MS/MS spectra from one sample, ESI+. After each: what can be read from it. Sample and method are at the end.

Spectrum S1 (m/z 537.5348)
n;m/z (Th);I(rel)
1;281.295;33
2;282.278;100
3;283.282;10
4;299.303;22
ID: Tentatively N-[2-(hexadecanoylamino)ethyl]hexadecanamide, CCCCCCCCCCCCCCCC(=O)NCCNC(=O)CCCCCCCCCCCCCCC or a related isomer (C34H68N2O2, [M+H]+). Class: Fatty Acyls. A better scan would help confirm this. Confidence 0.53. Observed at 9.6 min.
Chance of each structure for C34H68N2O2 [M+H]+: N-[2-(hexadecanoylamino)ethyl]hexadecanamide, CCCCCCCCCCCCCCCC(=O)NCCNC(=O)CCCCCCCCCCCCCCC 53%; none of these 47%
Annotated peaks: 282.278: C18H36NO+; 281.295: C18H37N2+

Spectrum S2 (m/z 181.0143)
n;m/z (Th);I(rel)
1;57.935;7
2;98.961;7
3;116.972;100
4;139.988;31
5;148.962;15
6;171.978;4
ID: Likely inorganic or metal-containing ion. Confidence 0.80. Observed at 9.4 min.

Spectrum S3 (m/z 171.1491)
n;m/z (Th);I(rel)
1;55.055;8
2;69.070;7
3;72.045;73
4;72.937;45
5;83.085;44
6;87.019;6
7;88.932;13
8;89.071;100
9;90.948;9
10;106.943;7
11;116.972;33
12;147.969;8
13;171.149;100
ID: Tentatively 3-Cyclohexyl-1,1-dimethylurea, CN(C)C(=O)NC1CCCCC1 (C9H18N2O, [M+H]+). Confidence 0.58. Observed at 9.7 min.
Chance of each structure for C9H18N2O [M+H]+: 3-Cyclohexyl-1,1-dimethylurea, CN(C)C(=O)NC1CCCCC1 58%; none of these 42%
Annotated peaks: 171.149: precursor; 89.071: C3H9N2O+; 83.085: C6H11+; 72.045: C3H6NO+; 69.070: C5H9+; 55.055: C4H7+

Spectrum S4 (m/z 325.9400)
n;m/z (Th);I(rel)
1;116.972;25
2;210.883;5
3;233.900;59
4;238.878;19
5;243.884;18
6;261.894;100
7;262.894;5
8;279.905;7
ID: Likely inorganic or metal-containing ion. Confidence 0.80. Observed at 9.7 min.

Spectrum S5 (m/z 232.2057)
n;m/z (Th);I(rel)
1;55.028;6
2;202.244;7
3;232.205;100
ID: Ion formula C16H26N+; adduct and structure open. A better scan would help confirm this. Observed at 9.5 min.

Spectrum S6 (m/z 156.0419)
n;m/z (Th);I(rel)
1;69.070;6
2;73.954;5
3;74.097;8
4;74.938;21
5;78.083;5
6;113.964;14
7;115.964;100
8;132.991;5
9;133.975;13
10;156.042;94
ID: Likely inorganic or metal-containing ion. Confidence 0.80. Observed at 9.5 min.

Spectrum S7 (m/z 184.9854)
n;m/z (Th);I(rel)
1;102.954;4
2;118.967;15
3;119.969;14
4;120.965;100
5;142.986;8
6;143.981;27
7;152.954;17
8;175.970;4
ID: Likely inorganic or metal-containing ion. Confidence 0.80. Observed at 9.5 min.

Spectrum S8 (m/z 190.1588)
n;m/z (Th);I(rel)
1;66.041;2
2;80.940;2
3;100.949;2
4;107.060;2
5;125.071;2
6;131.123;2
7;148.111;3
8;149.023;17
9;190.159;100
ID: Ion formula C13H20N+; adduct and structure open. A better scan would help confirm this. Observed at 9.5 min.

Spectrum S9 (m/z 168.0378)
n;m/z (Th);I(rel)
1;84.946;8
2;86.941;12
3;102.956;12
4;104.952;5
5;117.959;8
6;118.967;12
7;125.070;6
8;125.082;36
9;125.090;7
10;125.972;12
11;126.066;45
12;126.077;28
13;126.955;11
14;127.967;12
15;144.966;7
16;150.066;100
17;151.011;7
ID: Unknown. Observed at 9.4 min.

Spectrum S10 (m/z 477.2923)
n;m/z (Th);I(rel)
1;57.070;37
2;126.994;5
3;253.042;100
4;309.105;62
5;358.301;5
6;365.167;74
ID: Best ion formula, uncertain: C28H43FO3P+. Confidence 0.62. Observed at 9.5 min.
Chance of each structure for C28H42FO3P [M+H]+: CC(C)(C)c1ccc(OP(=O)(F)Oc2ccc(C(C)(C)C)cc2C(C)(C)C)c(C(C)(C)C)c1 49%; none of these 51%
Annotated peaks: 365.167: C20H27FO3P+; 309.105: C16H19FO3P+; 57.070: C4H9+

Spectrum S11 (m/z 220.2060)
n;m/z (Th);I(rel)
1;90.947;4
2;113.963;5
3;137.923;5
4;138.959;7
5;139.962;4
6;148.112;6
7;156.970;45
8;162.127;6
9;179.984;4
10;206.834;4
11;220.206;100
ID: Likely inorganic or metal-containing ion. Confidence 0.80. Observed at 9.4 min.

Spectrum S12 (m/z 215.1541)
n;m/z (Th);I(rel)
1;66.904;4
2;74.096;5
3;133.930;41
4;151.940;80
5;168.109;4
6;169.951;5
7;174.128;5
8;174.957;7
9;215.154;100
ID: Best ion formula, uncertain: C14H19N2+. This ion alone may not settle the call. Observed at 9.6 min.

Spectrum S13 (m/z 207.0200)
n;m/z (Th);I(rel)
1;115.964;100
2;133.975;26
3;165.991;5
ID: Likely inorganic or metal-containing ion. A better scan would help confirm this. Confidence 0.78. Observed at 9.5 min.

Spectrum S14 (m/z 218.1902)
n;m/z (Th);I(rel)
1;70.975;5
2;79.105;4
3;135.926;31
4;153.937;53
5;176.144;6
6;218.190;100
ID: Best ion formula, uncertain: C15H24N+. A better scan would help confirm this. Observed at 9.6 min.

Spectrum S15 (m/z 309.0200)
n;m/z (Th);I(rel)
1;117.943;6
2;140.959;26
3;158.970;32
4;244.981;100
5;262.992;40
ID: Likely inorganic or metal-containing ion. Confidence 0.80. Observed at 9.7 min.

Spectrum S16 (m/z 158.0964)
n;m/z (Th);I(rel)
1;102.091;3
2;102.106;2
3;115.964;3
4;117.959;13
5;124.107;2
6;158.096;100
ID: Likely inorganic or metal-containing ion. A better scan would help confirm this. Confidence 0.78. Observed at 9.5 min.

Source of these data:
Mass spectrometer: Q Exactive
Method: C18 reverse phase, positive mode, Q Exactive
Run type: blank
Study: CMI - SEED - Cecum Metabolomics
Tags: rat, cecum, SEED, CMI
Accession: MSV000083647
